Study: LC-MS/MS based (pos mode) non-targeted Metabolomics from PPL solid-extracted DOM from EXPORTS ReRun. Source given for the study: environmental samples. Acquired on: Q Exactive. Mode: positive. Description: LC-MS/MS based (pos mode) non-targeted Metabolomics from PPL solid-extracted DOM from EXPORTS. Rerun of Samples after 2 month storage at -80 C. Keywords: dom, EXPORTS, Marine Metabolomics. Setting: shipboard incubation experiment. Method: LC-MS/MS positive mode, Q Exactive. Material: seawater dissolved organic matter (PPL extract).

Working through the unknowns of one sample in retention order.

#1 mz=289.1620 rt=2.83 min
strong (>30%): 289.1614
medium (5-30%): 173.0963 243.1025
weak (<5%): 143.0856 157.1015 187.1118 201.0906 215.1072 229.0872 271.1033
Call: The ion is C12H26NaO6+. Another ion of the same compound would help confirm this.

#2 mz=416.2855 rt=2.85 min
strong (>30%): 74.0970 89.0602 [C4H9O2+]
medium (5-30%): 57.0707 [C4H9+] 133.0859 [C6H13O3+] 317.1020
weak (<5%): 219.8978 219.9227 307.1170 335.1133 363.1056
Call: Tentative composition C18H42NO9+.

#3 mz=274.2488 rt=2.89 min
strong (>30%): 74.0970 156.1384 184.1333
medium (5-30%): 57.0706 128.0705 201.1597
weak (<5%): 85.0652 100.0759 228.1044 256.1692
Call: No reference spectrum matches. Ranked ion formulas (unconfirmed): C14H32N3O2+ 0.56. Top candidate: [M+H]+ of C14H31N3O2. If C14H32N3O2+: main product ions: 201.1597 C10H21N2O2+, 156.1384 C9H18NO+, 128.0705 C6H10NO2+, 74.0970 C4H12N+, 57.0706 C4H9+.

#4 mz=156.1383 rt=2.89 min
strong (>30%): 57.0706 [C4H9+ (C5H9NO lost)] 156.1384 [C9H18NO+ precursor]
medium (5-30%): 72.9378 73.9381 88.1127 [C5H14N+ (C4H4O lost)] 100.0761 [C5H10NO+ (C4H8 lost)] 113.9636 114.9670 131.9745 132.9767
Call: Ion C9H18NO+, likely [M+H]+ of C9H17NO; structure open.

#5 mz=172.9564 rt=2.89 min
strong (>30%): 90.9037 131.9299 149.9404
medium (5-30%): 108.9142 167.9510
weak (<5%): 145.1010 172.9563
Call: Reads as inorganic or metal-containing ion.

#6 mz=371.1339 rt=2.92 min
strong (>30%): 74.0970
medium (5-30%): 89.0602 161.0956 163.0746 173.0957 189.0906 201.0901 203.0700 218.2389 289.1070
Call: The ion is C17H23O9+. A better scan would help confirm this.

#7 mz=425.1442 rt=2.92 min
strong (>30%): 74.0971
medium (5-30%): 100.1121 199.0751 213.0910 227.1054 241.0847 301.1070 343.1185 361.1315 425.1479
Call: Tentative composition C20H25O10+. Another ion of the same compound would help confirm this.

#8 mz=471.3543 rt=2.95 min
strong (>30%): 100.1124 [C6H14N+] 471.3542 [C24H47N4O5+ precursor]
medium (5-30%): 74.0970 [C4H12N+] 114.0914 [C6H12NO+] 182.1535 209.1645 [C12H21N2O+] 210.1491 [C12H20NO2+] 227.1755 [C12H23N2O2+] 228.1594 [C12H22NO3+] 453.3416
Call: Tentatively NCCCCCCNC(=O)CCCCC(=O)NCCCCCCNC(=O)CCCCC(=O)O or a related isomer (C24H46N4O5, [M+H]+).
Ranked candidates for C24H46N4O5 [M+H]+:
NCCCCCCNC(=O)CCCCC(=O)NCCCCCCNC(=O)CCCCC(=O)O (40%)
not listed (60%)

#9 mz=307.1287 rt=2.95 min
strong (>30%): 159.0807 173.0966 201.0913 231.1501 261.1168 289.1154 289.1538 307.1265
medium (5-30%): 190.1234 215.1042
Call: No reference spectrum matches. Formula: undetermined.

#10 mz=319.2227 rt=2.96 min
strong (>30%): 74.0970 [C4H12N+] 86.0606 [C4H8NO+]
medium (5-30%): 57.0705 [C4H9+] 111.0444 [C6H7O2+] 157.1014 [C12H13+] 178.0860 185.0968 227.1057 246.1347 [C11H20NO5+ (C4H11N lost)] 273.1138
Call: Tentative composition C15H31N2O5+. Another ion of the same compound would help confirm this.

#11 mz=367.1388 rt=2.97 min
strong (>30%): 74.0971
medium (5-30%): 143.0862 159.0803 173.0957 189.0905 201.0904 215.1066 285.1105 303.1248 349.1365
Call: The ion is C18H23O8+. A better scan would help confirm this.

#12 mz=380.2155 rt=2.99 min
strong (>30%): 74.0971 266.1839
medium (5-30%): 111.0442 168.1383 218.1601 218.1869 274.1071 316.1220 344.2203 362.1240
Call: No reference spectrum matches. Formula: undetermined. Low-mass fragments fit 168.1383 C10H18NO+, 111.0442 C6H7O2+, 74.0971 C4H12N+.

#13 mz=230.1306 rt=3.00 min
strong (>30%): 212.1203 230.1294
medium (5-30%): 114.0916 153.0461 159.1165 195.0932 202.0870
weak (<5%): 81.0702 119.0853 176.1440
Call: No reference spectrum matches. Formula: undetermined. Losses from the precursor: H2O to 212.1203, H2O + NH3 to 195.0932. Low-mass fragments fit 114.0916 C6H12NO+.

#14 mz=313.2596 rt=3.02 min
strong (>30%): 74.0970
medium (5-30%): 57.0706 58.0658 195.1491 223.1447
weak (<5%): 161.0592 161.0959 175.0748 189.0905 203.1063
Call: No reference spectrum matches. Ranked ion formulas (unconfirmed): C16H33N4O2+ 0.29. Low-mass fragments fit 74.0970 C4H12N+, 58.0658 C3H8N+, 57.0706 C4H9+.

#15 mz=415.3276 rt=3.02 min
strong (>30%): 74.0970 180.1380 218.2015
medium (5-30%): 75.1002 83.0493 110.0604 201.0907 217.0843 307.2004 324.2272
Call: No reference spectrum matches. Formula: undetermined. Low-mass fragments fit 110.0604 C6H8NO+, 83.0493 C5H7O+, 74.0970 C4H12N+.

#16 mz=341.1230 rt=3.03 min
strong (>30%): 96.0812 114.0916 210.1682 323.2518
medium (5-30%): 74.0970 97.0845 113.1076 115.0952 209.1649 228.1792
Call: Tentative composition C16H21O8+. A better scan would help confirm this. Much of the strong signal is not assigned to this ion.

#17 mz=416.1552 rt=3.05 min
strong (>30%): 74.0970 103.0393 [C4H7O3+]
medium (5-30%): 57.0705 [C4H9+] 59.0497 [C3H7O+] 87.0443 [C4H7O2+] 89.0601 [C4H9O2+] 147.0653 [C6H11O4+] 318.2787 335.1123 [C17H19O7+ (CH7NO3 lost)]
weak (<5%): 215.1063 [C14H15O2+]
Call: Tentative composition C18H26NO10+.

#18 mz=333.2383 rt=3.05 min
strong (>30%): 74.0971 [C4H12N+] 114.0916 [C6H12NO+]
medium (5-30%): 57.0706 [C4H9+] 214.1439 [C11H20NO3+] 242.1386 260.1491 [C12H22NO5+ (C4H11N lost)]
weak (<5%): 217.9922 224.1275 287.1318 315.1292
Call: Ion C16H33N2O5+, likely [M+NH4]+ of C16H29NO5; structure open. A better scan would help confirm this.

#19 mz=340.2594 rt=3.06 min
strong (>30%): 96.0812 [C6H10N+] 114.0916 [C6H12NO+] 209.1648 [C12H21N2O+] 227.1753 [C12H23N2O2+] 322.2486 340.2592 [C18H34N3O3+ precursor]
medium (5-30%): 69.0705 [C5H9+] 113.1076 [C6H13N2+] 226.1913 [C12H24N3O+]
weak (<5%): 228.1594
Call: The ion is C18H34N3O3+. Likely class: Lactams.

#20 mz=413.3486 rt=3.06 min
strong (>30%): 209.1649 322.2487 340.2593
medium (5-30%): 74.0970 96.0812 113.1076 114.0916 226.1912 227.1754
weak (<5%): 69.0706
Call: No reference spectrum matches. Ranked ion formulas (unconfirmed): C22H45N4O3+ 0.61. Top candidate: [M+H]+ of C22H44N4O3. If C22H45N4O3+: assigned ions: 340.2593 C18H34N3O3+, 227.1754 C12H23N2O2+, 226.1912 C12H24N3O+, 209.1649 C12H21N2O+, 114.0916 C6H12NO+, 113.1076 C6H13N2+, 96.0812 C6H10N+, 74.0970 C4H12N+.

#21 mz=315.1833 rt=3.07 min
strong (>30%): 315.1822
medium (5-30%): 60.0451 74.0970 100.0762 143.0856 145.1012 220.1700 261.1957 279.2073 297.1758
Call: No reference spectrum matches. Formula: undetermined. Losses from the precursor: HCl to 279.2073. Low-mass fragments fit 145.1012 C11H13+, 143.0856 C11H11+, 100.0762 C5H10NO+, 74.0970 C4H12N+, 60.0451 C2H6NO+.

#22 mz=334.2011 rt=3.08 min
strong (>30%): 316.1907 [C19H26NO3+ (H2O lost)] 334.2012 [C19H28NO4+ precursor]
medium (5-30%): 74.0971 [C4H12N+] 122.0602 [C7H8NO+] 124.1122 [C8H14N+]
weak (<5%): 94.0655 [C6H8N+] 96.0810 [C6H10N+] 244.2054 290.2110 316.1213
Call: Ion C19H28NO4+, likely [M+H]+ of C19H27NO4; structure open.

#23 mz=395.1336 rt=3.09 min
strong (>30%): 74.0971 243.1017 [C15H15O3+] 257.1166 271.0966 [C16H15O4+] 285.1112 313.1065 331.1181 [C18H19O6+ (CH2O2 + H2O lost)] 359.1142 [C19H19O7+ (2 H2O lost)] 377.1268 395.1394 [C19H23O9+ precursor]
Call: Tentative composition C19H23O9+. Another ion of the same compound would help confirm this.

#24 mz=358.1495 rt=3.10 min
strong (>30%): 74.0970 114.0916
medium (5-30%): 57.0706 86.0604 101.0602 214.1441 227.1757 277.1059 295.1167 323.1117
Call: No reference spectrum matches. Ranked ion formulas (unconfirmed): C16H24NO8+ 0.73. If C16H24NO8+: peaks explained: 214.1441 C11H20NO3+, 101.0602 C5H9O2+, 57.0706 C4H9+.

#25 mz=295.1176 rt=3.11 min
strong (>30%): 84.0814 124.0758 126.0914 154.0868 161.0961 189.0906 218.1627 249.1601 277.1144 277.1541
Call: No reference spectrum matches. Formula: undetermined. Low-mass fragments fit 161.0961 C11H13O+, 154.0868 C8H12NO2+, 126.0914 C7H12NO+, 124.0758 C7H10NO+, 84.0814 C5H10N+. Often a marker: 84.0814 (lysine or pipecolate immonium); isomers are possible.

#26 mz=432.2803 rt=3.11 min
strong (>30%): 89.0602 [C4H9O2+ (piece *CCOCCO)] 133.0860 [C6H13O3+ (piece *CCOCCOCCO)]
medium (5-30%): 74.0970 177.1121 [C8H17O4+ (piece *CCOCCOCCOCCO)]
weak (<5%): 87.0447 [C4H7O2+] 218.1264
Call: [M+NH4]+ of C18H38O10, probably Nonaethylene glycol, OCCOCCOCCOCCOCCOCCOCCOCCOCCO. Likely class: Organooxygen compounds.
Ranked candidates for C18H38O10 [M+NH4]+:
Nonaethylene glycol, OCCOCCOCCOCCOCCOCCOCCOCCOCCO (87%)
not listed (13%)

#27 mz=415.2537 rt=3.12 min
strong (>30%): 89.0602 [C4H9O2+] 133.0860 [C6H13O3+]
medium (5-30%): 74.0970 87.0444 [C4H7O2+]
weak (<5%): 75.1003 95.0496 107.0705 177.1115
Call: Tentatively Nonaethylene glycol, OCCOCCOCCOCCOCCOCCOCCOCCOCCO (C18H38O10, [M+H]+). Likely class: Organooxygen compounds.
Ranked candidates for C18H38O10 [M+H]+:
Nonaethylene glycol, OCCOCCOCCOCCOCCOCCOCCOCCOCCO (60%)
not listed (40%)

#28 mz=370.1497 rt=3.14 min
strong (>30%): 74.0970 [C4H12N+]
medium (5-30%): 57.0705 [C4H9+] 218.0524 289.1057 307.1179 [C16H19O6+ (CH5NO2 lost)] 335.1140 [C17H19O7+ (H2O + NH3 lost)] 352.1419
weak (<5%): 173.0951 218.0788 317.1006
Call: Tentative composition C17H24NO8+.

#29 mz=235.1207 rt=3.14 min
strong (>30%): 190.0996 [C9H17ClNO+ (CH3NO lost)] 218.0943 [C10H17ClNO2+ (NH3 lost)]
medium (5-30%): 91.0313 [C4H8Cl+] 133.1012 [C10H13+] 145.1011 147.0803 161.0963 175.0742 189.0901 217.0831
Call: Tentative composition C10H20ClN2O2+. Another ion of the same compound would help confirm this.

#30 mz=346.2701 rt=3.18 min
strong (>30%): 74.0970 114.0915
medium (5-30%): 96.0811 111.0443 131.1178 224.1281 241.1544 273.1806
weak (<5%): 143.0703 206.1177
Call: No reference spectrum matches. Ranked ion formulas (unconfirmed): C17H36N3O4+ 0.73. If C17H36N3O4+: main product ions: 143.0703 C7H11O3+, 131.1178 C6H15N2O+, 114.0915 C6H12NO+, 111.0443 C6H7O2+, 96.0811 C6H10N+, 74.0970 C4H12N+.

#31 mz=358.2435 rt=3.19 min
strong (>30%): 59.0499 [C3H7O+] 74.0970 89.0602 [C4H9O2+] 103.0757 [C5H11O2+]
medium (5-30%): 57.0705 [C4H9+] 114.0912 133.0860 [C6H13O3+] 147.1018 [C7H15O3+] 277.1066 358.2467 [C15H36NO8+ precursor]
Call: Tentative composition C15H36NO8+. Likely class: Organooxygen compounds.

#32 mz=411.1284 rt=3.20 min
strong (>30%): 74.0971
medium (5-30%): 215.1069 [C14H15O2+] 217.0860 [C13H13O3+] 227.1060 241.0855 287.0920 [C16H15O5+] 301.1076 [C17H17O5+] 329.1018 [C18H17O6+ (CH6O4 lost)] 347.1151 393.1209
Call: Tentative composition C19H23O10+.

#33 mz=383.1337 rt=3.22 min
strong (>30%): 74.0970 383.1337 [C18H23O9+ precursor]
medium (5-30%): 157.1009 [C12H13+] 189.0910 [C12H13O2+] 213.0911 [C14H13O2+] 231.1010 259.0963 [C15H15O4+] 273.1117 301.1064 319.1176 [C17H19O6+ (CH2O2 + H2O lost)]
Call: Ion C18H23O9+, likely [M+H]+ of C18H22O9; structure open.

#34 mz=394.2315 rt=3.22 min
strong (>30%): 74.0970 [C4H12N+] 394.2307 [C18H33N3NaO5+ precursor]
medium (5-30%): 57.0706 [C4H9+] 219.0673 330.1374 376.1428
weak (<5%): 213.0915 [C14H13O2+] 288.1277 302.1088 358.1310
Call: Ion C18H33N3NaO5+, likely [M+Na]+ of C18H33N3O5; structure open. Another ion of the same compound would help confirm this.
